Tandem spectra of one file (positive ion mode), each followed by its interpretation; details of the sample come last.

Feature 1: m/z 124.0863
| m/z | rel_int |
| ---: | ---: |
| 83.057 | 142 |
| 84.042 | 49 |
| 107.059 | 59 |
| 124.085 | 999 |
Ion formula C6H10N3+; adduct and structure open. This scan alone may not settle the call. tR 8.5 min.

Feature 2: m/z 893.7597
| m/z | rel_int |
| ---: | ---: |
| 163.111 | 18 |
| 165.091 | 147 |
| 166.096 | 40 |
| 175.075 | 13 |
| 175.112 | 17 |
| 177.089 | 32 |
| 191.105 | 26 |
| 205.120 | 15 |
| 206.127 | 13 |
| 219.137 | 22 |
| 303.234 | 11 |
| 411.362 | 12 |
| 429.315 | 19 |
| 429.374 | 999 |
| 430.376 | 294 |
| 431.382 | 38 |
Ion formula probably C58H101O6+. This scan alone may not settle the call. tR 8.7 min.

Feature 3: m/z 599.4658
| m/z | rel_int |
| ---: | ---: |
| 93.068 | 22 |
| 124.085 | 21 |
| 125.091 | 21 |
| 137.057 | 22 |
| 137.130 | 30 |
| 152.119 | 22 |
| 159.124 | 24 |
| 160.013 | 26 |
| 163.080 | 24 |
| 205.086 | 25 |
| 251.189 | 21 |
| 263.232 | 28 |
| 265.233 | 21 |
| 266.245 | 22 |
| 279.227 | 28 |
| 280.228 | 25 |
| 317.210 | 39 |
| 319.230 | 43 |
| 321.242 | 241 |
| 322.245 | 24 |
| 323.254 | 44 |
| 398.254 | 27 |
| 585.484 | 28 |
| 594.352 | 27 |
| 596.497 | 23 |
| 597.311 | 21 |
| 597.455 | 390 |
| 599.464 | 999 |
Ion formula probably C38H63O5+. This scan alone may not settle the call. tR 8.7 min.

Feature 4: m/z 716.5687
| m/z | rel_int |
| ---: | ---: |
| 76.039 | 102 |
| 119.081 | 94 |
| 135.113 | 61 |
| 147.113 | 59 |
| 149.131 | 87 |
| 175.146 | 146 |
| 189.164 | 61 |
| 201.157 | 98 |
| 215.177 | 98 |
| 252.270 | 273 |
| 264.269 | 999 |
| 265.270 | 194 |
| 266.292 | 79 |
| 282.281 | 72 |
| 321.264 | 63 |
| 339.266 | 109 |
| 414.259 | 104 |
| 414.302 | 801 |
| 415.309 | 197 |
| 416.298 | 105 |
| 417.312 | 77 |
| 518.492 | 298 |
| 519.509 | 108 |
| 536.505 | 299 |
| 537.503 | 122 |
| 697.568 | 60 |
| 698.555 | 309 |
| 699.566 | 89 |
Ion formula C40H78NO9+; adduct and structure open. This scan alone may not settle the call. tR 8.5 min.

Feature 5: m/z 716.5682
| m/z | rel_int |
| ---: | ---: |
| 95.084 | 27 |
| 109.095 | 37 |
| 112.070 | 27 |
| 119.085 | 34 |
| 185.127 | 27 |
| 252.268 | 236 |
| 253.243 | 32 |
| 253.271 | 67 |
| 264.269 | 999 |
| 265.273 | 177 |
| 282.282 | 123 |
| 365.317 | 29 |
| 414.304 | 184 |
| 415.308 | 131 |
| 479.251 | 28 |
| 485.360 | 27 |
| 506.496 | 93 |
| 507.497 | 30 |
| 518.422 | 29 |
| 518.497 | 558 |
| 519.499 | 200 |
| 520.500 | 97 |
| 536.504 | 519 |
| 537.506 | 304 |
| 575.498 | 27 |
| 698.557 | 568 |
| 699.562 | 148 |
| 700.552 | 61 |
Ion formula C40H78NO9+; adduct and structure open. This scan alone may not settle the call. tR 8.4 min.

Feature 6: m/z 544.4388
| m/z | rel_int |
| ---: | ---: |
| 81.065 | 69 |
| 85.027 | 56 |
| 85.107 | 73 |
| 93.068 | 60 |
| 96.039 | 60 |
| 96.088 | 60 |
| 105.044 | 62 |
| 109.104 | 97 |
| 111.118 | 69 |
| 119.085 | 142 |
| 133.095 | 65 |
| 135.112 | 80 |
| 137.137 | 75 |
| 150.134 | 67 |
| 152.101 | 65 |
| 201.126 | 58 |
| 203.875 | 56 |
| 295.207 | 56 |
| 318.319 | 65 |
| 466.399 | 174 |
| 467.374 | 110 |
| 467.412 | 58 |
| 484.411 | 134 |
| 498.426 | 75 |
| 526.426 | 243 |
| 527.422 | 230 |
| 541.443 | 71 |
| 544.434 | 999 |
Mass differences fit H2O to 526.426. Small ions: 135.112 C5H15N2O2+, 119.085 C9H11+, 105.044 C6H5N2+. Formula: undetermined. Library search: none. tR 8.5 min.

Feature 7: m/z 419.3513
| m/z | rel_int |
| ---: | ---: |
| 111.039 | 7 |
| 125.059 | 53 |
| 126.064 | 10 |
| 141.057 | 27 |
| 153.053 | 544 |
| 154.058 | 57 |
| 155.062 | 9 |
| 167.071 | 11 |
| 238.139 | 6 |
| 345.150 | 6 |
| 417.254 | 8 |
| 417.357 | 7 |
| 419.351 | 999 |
Ion formula probably C27H47O3+. This scan alone may not settle the call. (p = 0.81). tR 8.6 min.
Peaks: 125.059 = C7H9O2+ | 153.053 = C8H9O3+ | 419.351 = C27H47O3+ (precursor)

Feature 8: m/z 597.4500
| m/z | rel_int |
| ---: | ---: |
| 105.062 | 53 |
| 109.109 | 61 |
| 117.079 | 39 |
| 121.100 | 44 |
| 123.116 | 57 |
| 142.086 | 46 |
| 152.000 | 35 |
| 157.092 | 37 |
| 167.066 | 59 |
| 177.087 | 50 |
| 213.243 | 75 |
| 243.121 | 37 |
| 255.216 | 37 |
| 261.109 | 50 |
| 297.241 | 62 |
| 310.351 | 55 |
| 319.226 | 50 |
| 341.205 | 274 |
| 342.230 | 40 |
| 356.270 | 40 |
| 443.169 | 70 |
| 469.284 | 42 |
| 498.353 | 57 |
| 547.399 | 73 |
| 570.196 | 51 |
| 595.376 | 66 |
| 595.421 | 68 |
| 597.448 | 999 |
Small ions: 142.086 C7H12NO2+, 121.100 C9H13+. Formula: undetermined. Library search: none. tR 8.6 min.

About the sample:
Sample origin: Homo sapiens
MS platform: maXis
Clinical group: healthy
Method: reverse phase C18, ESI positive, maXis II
Extract: methanol-water (1:1)
Material: feces
Study: twin study
